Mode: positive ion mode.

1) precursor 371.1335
74.097; 100 / 109.065; 20 C7H9O+ / 119.086; 18 C9H11+ / 149.060; 19 C9H9O2+ / 159.080; 19 C11H11O+ / 173.096; 22 C12H13O+ (loss of C5H10O8) / 175.075; 18 C11H11O2+ (loss of C6H12O7) / 187.075; 18 C12H11O2+ (loss of C5H12O7) / 189.091; 17 C12H13O2+ (loss of C5H10O7) / 191.070; 17 C11H11O3+ (loss of C6H12O6) / 201.091; 19 C13H13O2+ (loss of C4H10O7) / 205.086; 17 C12H13O3+ (loss of C5H10O6) / 247.097; 24 C14H15O4+ (loss of C3H8O5) / 307.119; 18 C16H19O6+ (loss of CH2O2 + H2O)
Result: C17H23O9+; most likely C17H22O9 as [M+H]+. No structure assigned. Eluted at 3.4 min.

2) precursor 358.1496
57.071; 6 C4H9+ / 74.097; 100 C4H12N+ / 85.029; 5 C4H5O2+ / 93.070; 5 C7H9+ / 109.065; 6 C7H9O+ / 163.075; 7 C10H11O2+ (loss of C6H13NO6) / 220.164; 8 / 233.116; 5 / 259.096; 6 C15H15O4+ (loss of CH9NO4) / 277.106; 6 / 295.117; 6 / 305.102; 6 C16H17O6+ (loss of 2 H2O + NH3) / 305.137; 5 / 323.111; 10
Result: Ion formula probably C16H24NO8+. Another ion of the same compound would help confirm this. Eluted at 3.4 min.

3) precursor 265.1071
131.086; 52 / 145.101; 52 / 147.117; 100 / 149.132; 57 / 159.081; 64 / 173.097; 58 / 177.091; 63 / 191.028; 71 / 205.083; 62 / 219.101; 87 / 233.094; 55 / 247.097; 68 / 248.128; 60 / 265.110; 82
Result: Mass differences fit H2O to 247.097. By mass alone: 147.117 C11H15+, 145.101 C11H13+, 131.086 C10H11+. Eluted at 3.5 min.

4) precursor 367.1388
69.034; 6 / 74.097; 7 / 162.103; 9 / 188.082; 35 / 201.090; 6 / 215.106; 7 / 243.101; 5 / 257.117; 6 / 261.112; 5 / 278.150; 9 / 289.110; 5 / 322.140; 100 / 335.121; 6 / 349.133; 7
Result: The ion is C18H23O8+. This scan alone may not settle the call. Eluted at 3.5 min.

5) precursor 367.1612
69.034; 4 / 74.097; 2 / 99.044; 3 / 162.103; 9 C9H12N3+ / 188.082; 35 C10H10N3O+ (loss of C6H13NO5) / 201.090; 2 / 219.097; 2 / 243.102; 3 / 261.113; 2 / 278.150; 9 C14H20N3O3+ (loss of C2H3NO3) / 289.111; 2 / 322.140; 100 C15H20N3O5+ (loss of CH3NO) / 349.135; 3 / 367.160; 29 precursor
Result: Ion formula probably C16H23N4O6+. This scan alone may not settle the call. Eluted at 3.5 min.

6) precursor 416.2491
59.050; 31 C3H7O+ / 74.097; 15 / 87.045; 4 C4H7O2+ / 89.060; 41 C4H9O2+ / 117.055; 100 C5H9O3+ / 133.086; 19 C6H13O3+ / 161.081; 7 C7H13O4+ / 177.112; 4
Result: [M+NH4]+ of C17H34O10, probably COC(=O)COCCOCCOCCOCCOCCOCCOCCO. Eluted at 3.6 min.
Candidates for C17H34O10 [M+NH4]+, with the chance of each: COC(=O)COCCOCCOCCOCCOCCOCCOCCO, p=0.70; O=C(O)CCOCCOCCOCCOCCOCCOCCOCCO, p=0.04; other, p=0.26

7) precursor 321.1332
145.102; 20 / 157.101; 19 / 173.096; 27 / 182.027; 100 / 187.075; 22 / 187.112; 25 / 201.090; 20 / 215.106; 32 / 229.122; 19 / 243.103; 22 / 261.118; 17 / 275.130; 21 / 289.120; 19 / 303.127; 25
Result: Mass differences fit C6H8O6 to 145.102. By mass alone: 173.096 C12H13O+, 145.102 C11H13+. Eluted at 3.6 min.

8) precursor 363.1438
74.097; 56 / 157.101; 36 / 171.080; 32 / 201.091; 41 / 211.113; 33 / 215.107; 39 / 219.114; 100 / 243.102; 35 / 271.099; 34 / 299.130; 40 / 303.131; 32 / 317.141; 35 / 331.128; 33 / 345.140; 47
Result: Mass differences fit C6H10O5 to 201.091. By mass alone: 157.101 C12H13+, 74.097 C4H12N+. Eluted at 3.6 min.

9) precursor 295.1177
119.086; 25 C9H11+ (loss of C6H8O6) / 133.101; 25 C10H13+ (loss of C5H6O6) / 147.081; 31 C10H11O+ (loss of C5H8O5) / 161.096; 42 C11H13O+ (loss of C4H6O5) / 175.075; 32 C11H11O2+ (loss of C4H8O4) / 175.112; 29 C12H15O+ (loss of C3H4O5) / 189.091; 56 C12H13O2+ (loss of C3H6O4) / 203.106; 48 / 217.084; 32 / 231.101; 39 / 235.093; 25 / 249.113; 33 C14H17O4+ (loss of CH2O2) / 263.103; 100 / 295.121; 41 precursor
Result: C15H19O6+; most likely C15H18O6 as [M+H]+. No structure assigned. Eluted at 3.7 min.

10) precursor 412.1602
57.070; 11 C4H9+ / 74.097; 100 C4H12N+ / 82.065; 5 C5H8N+ / 159.081; 5 C11H11O+ / 173.096; 4 C12H13O+ / 219.235; 5 / 219.257; 5 / 288.125; 4 C16H18NO4+ (loss of C3H8O5) / 331.116; 5 / 334.130; 4 C17H20NO6+ (loss of C2H6O3) / 349.130; 5 C18H21O7+ (loss of CH5NO2) / 377.121; 5 / 380.135; 6 C18H22NO8+ (loss of CH4O) / 394.158; 5
Result: Ion formula probably C19H26NO9+. Eluted at 3.7 min.

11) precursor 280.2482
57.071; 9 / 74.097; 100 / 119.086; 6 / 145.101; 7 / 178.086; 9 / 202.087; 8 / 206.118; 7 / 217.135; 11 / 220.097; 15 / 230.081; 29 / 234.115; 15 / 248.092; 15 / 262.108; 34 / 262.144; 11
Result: By mass alone: 74.097 C4H12N+. Eluted at 3.7 min.

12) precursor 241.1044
93.070; 16 C7H9+ (loss of C3H9NaO5) / 99.045; 12 C5H7O2+ (loss of C5H11NaO3) / 107.086; 21 C8H11+ (loss of C2H7NaO5) / 121.065; 13 C8H9O+ (loss of C2H9NaO4) / 125.096; 22 C8H13O+ (loss of C2H5NaO4) / 135.081; 23 C9H11O+ (loss of CH7NaO4) / 139.076; 11 C8H11O2+ (loss of C2H7NaO3) / 149.096; 10 C10H13O+ (loss of H5NaO4) / 163.075; 19 C10H11O2+ (loss of H7NaO3) / 167.070; 13 C9H11O3+ (loss of CH7NaO2) / 177.091; 12 / 181.086; 23 C10H13O3+ (loss of H5NaO2) / 195.101; 15 / 241.104; 100 precursor
Result: C10H18NaO5+; most likely C10H18O5 as [M+Na]+. No structure assigned. Another ion of the same compound would help confirm this. Eluted at 3.8 min.

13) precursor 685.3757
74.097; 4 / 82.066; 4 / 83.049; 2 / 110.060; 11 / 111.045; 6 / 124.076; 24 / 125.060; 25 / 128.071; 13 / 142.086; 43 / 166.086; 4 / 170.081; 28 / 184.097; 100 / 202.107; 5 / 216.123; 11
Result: By mass alone: 142.086 C7H12NO2+, 128.071 C6H10NO2+, 125.060 C7H9O2+, 124.076 C7H10NO+, 111.045 C6H7O2+, 110.060 C6H8NO+. Ranked ion formulas (unconfirmed): C30H57N2O15+, score 0.24. Eluted at 3.8 min.

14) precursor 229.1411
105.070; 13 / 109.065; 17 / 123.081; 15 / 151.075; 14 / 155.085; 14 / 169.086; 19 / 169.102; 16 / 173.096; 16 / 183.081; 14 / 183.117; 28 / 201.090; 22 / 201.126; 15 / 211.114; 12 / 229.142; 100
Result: Not annotated. Eluted at 3.8 min.

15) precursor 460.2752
57.071; 2 / 59.050; 30 C3H7O+ / 74.097; 17 / 87.045; 5 C4H7O2+ / 89.060; 45 C4H9O2+ / 117.055; 100 C5H9O3+ / 133.086; 20 C6H13O3+ / 161.081; 7 C7H13O4+ / 177.112; 4
Result: C19H42NO11+; most likely C19H38O11 as [M+NH4]+. No structure assigned. Eluted at 3.8 min.
Candidates for C19H38O11 [M+NH4]+, with the chance of each: COC(=O)COCCOCCOCCOCCOCCOCCOCCOCCO, p=0.47; O=C(O)CCOCCOCCOCCOCCOCCOCCOCCOCCO, p=0.10; other, p=0.43

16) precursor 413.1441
74.097; 100 / 83.050; 18 C5H7O+ / 133.065; 14 C9H9O+ / 147.080; 13 C10H11O+ / 149.060; 14 C9H9O2+ / 159.080; 16 C11H11O+ / 161.096; 16 C11H13O+ / 173.097; 17 C12H13O+ / 175.075; 15 C11H11O2+ / 185.096; 14 C13H13O+ / 189.091; 15 C12H13O2+ / 201.092; 19 C13H13O2+ / 331.118; 13 C18H19O6+ (loss of CH6O4) / 349.127; 16
Result: Ion formula probably C19H25O10+. Eluted at 3.8 min.
Candidates for C19H24O10 [M+H]+, with the chance of each: CC=CC(OC(C)=O)C(C=CC(=O)OCC1COC(=O)C1OC(C)=O)OC(C)=O, p=0.13; other, p=0.87

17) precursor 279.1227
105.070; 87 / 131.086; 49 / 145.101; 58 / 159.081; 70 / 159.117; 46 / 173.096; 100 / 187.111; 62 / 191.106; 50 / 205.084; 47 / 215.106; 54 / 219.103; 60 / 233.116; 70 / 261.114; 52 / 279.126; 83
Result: Mass differences fit H2O to 261.114, C2H4O2 to 219.103, CH2O2 + H2O to 215.106. Ranked ion formulas (unconfirmed): C15H19O5+, score 0.91. Top candidate: [M+H]+ of C15H18O5. If C15H19O5+: assigned ions: 261.114 C15H17O4+, 219.103 C13H15O3+, 215.106 C14H15O2+, 187.111 C13H15O+, 173.096 C12H13O+, 159.117 C12H15+, 159.081 C11H11O+, 145.101 C11H13+, 131.086 C10H11+, 105.070 C8H9+. Eluted at 3.9 min.

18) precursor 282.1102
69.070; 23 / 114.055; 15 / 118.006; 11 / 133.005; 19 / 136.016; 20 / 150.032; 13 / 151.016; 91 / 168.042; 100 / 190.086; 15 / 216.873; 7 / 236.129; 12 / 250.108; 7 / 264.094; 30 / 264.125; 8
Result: Likely calcium adduct ion: CaC8H22N2O6+. Eluted at 3.9 min.

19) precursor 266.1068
134.046; 3 / 165.023; 3 / 182.050; 100 C6H8N5S+ (loss of C5H8O) / 194.050; 2 / 206.081; 2 / 231.070; 6 C11H11N4S+ (loss of H2O + NH3) / 234.112; 2 / 248.096; 15 / 266.105; 48 precursor
Result: [M+H]+ of C11H15N5OS, probably CSc1nc(NCC=C(C)CO)c2[nH]cnc2n1. Likely class: Imidazopyrimidines. Eluted at 3.9 min.
Candidates for C11H15N5OS [M+H]+, with the chance of each: CSc1nc(NCC=C(C)CO)c2[nH]cnc2n1, p=0.80; other, p=0.20

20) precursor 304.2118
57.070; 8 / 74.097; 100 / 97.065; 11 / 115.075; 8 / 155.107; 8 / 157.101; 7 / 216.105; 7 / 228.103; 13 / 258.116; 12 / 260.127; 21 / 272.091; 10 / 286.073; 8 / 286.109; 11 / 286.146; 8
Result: By mass alone: 155.107 C9H15O2+, 97.065 C6H9O+, 74.097 C4H12N+, 57.070 C4H9+. Ranked ion formulas (unconfirmed): C15H30NO5+, score 0.48. Eluted at 3.9 min.

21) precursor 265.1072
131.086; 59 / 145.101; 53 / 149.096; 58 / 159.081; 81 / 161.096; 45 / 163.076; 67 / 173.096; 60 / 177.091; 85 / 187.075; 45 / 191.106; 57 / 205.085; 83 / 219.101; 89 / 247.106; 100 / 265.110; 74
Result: Mass differences fit C2H2O3 to 191.106. By mass alone: 173.096 C12H13O+, 161.096 C11H13O+, 159.081 C11H11O+, 149.096 C10H13O+, 145.101 C11H13+, 131.086 C10H11+. Eluted at 4.0 min.

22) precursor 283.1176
105.070; 31 C8H9+ (loss of C6H10O6) / 107.086; 38 C8H11+ (loss of C6H8O6) / 135.081; 40 C9H11O+ (loss of C5H8O5) / 149.096; 33 C10H13O+ (loss of C4H6O5) / 159.081; 30 C11H11O+ (loss of C3H8O5) / 163.075; 53 C10H11O2+ (loss of C4H8O4) / 173.096; 33 C12H13O+ (loss of C2H6O5) / 177.091; 56 C11H13O2+ (loss of C3H6O4) / 191.070; 31 / 191.106; 45 C12H15O2+ (loss of C2H4O4) / 205.086; 54 C12H13O3+ (loss of C2H6O3) / 219.101; 45 / 223.094; 31 / 223.989; 100
Result: C14H19O6+; most likely C14H18O6 as [M+H]+. No structure assigned. Eluted at 4.0 min.
Candidates for C14H18O6 [M+H]+, with the chance of each: CC1CCC2C(=O)C(=O)OC3OC4(C)CCC1C32OO4, p=0.37; CC1C(=O)OC2OC3(C)CCC4CC(=O)CC1C42OO3, p=0.05; other, p=0.58

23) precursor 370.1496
57.071; 11 C4H9+ / 74.097; 100 / 89.060; 11 C4H9O2+ / 173.097; 5 C12H13O+ (loss of C5H11NO7) / 208.119; 21 C8H18NO5+ (loss of C9H6O3) / 219.076; 8 / 271.133; 5 / 289.107; 9 / 289.143; 6 / 292.120; 7 / 307.117; 7 C16H19O6+ (loss of CH5NO2) / 317.139; 5 / 335.110; 5 / 353.119; 5
Result: Ion formula probably C17H24NO8+. Eluted at 4.0 min.

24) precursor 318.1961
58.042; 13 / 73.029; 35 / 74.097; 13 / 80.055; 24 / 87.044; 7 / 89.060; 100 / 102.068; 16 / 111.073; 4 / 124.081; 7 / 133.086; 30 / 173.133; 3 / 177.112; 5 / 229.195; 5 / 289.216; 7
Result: By mass alone: 89.060 C4H9O2+, 87.044 C4H7O2+, 74.097 C4H12N+, 73.029 C3H5O2+. Often a marker: 89.060 (polyethylene glycol unit); isomers are possible. Eluted at 4.0 min.

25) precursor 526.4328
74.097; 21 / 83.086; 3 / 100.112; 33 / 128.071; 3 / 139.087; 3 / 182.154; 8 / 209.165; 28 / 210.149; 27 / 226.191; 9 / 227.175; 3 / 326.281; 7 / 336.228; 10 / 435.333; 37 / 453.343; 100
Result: By mass alone: 100.112 C6H14N+, 74.097 C4H12N+. Eluted at 4.1 min.

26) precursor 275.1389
159.081; 7 C11H11O+ (loss of C4H8N2O2) / 159.117; 7 C12H15+ (loss of C3H4N2O3) / 173.096; 8 C12H13O+ (loss of C3H6N2O2) / 187.074; 7 / 187.111; 9 C13H15O+ (loss of C2H4N2O2) / 201.089; 8 / 212.107; 16 C14H14NO+ (loss of CH5NO2) / 215.106; 10 / 228.089; 36 C13H12N2O2+• / 229.096; 36 / 229.131; 11 / 242.105; 56 C14H14N2O2+• / 257.128; 100 C15H17N2O2+ (loss of H2O) / 275.137; 33 precursor
Result: C15H19N2O3+; most likely C15H18N2O3 as [M+H]+. No structure assigned. Eluted at 4.1 min.

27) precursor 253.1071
93.070; 48 C7H9+ (loss of C6H8O5) / 105.070; 50 C8H9+ (loss of C5H8O5) / 119.086; 65 C9H11+ (loss of C4H6O5) / 133.101; 44 C10H13+ (loss of C3H4O5) / 147.081; 81 C10H11O+ (loss of C3H6O4) / 151.076; 70 C9H11O2+ (loss of C4H6O3) / 161.096; 52 C11H13O+ (loss of C2H4O4) / 165.091; 64 C10H13O2+ (loss of C3H4O3) / 175.075; 79 C11H11O2+ (loss of C2H6O3) / 179.070; 45 C10H11O3+ (loss of C3H6O2) / 179.107; 45 C11H15O2+ (loss of C2H2O3) / 189.091; 47 C12H13O2+ (loss of CH2O2 + H2O) / 193.085; 100 / 207.100; 86
Result: The ion is C13H17O5+. Eluted at 4.1 min.

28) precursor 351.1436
157.101; 35 C12H13+ (loss of C6H10O7) / 161.096; 42 C11H13O+ (loss of C7H10O6) / 185.096; 39 C13H13O+ (loss of C5H10O6) / 189.091; 38 C12H13O2+ (loss of C6H10O5) / 199.112; 40 C14H15O+ (loss of C4H8O6) / 203.106; 35 C13H15O2+ (loss of C5H8O5) / 217.122; 34 / 227.107; 37 C15H15O2+ (loss of C3H8O5) / 245.117; 39 C15H17O3+ (loss of C3H6O4) / 273.113; 37 C16H17O4+ (loss of C2H6O3) / 287.128; 39 C17H19O4+ (loss of CH2O2 + H2O) / 319.110; 100 / 333.136; 36 / 351.146; 73 precursor
Result: C18H23O7+; most likely C18H22O7 as [M+H]+. No structure assigned. This scan alone may not settle the call. Eluted at 4.1 min.

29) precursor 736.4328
69.034; 14 C4H5O+ / 73.029; 5 C3H5O2+ / 73.065; 4 / 83.050; 7 C5H7O+ / 87.045; 36 C4H7O2+ / 89.060; 100 C4H9O2+ / 99.044; 20 C5H7O2+ / 111.044; 14 C6H7O2+ / 125.060; 5 C7H9O2+ / 131.070; 4 / 133.086; 45 C6H13O3+ / 155.070; 12 C8H11O3+ / 173.081; 3 / 177.112; 7 C8H17O4+
Result: C32H66NO17+; most likely C32H62O17 as [M+NH4]+. No structure assigned. Eluted at 4.2 min.
Candidates for C32H62O17 [M+NH4]+, with the chance of each: OCCOCCOCCOCCOCCOCCOCCOC1COC2C(OCCOCCOCCOCCOCCOCCO)COC12 (in silico), p=0.12; other, p=0.88

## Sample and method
Source given for the study: environmental samples
Mass spectrometer: Q Exactive HF
Preparation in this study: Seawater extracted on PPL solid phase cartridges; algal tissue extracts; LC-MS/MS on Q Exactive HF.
Run details: water position: Mid_water; setting: kelp forest site 1; material: seawater dissolved organic matter; extract: PPL solid phase extraction
Study: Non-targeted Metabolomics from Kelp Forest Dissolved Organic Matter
Tags: Dissolved Organic Matter, DOM, Metabolomics, Kelp, Algae
MassIVE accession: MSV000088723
